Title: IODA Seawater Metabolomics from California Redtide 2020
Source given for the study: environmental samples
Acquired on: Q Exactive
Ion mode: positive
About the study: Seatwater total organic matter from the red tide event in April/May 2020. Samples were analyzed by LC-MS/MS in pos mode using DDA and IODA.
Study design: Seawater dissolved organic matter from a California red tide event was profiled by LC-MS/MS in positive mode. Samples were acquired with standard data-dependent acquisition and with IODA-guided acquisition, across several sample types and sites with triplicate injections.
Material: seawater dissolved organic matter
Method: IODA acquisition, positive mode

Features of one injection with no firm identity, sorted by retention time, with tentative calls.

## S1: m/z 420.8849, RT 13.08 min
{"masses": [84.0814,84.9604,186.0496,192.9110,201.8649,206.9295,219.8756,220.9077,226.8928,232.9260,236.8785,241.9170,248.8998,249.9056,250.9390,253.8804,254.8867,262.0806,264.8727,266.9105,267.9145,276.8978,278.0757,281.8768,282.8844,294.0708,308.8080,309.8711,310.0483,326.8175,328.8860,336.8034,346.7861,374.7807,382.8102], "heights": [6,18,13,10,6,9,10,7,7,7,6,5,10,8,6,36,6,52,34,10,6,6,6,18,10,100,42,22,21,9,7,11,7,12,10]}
Likely inorganic or metal-containing ion. (p = 0.80)

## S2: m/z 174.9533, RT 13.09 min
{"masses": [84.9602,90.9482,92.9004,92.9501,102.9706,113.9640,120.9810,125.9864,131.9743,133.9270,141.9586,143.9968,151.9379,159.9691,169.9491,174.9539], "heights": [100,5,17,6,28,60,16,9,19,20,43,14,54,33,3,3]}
Likely inorganic or metal-containing ion. (p = 0.80)

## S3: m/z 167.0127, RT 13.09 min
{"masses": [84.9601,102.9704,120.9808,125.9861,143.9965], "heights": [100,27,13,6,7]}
Likely inorganic or metal-containing ion. (p = 0.80)
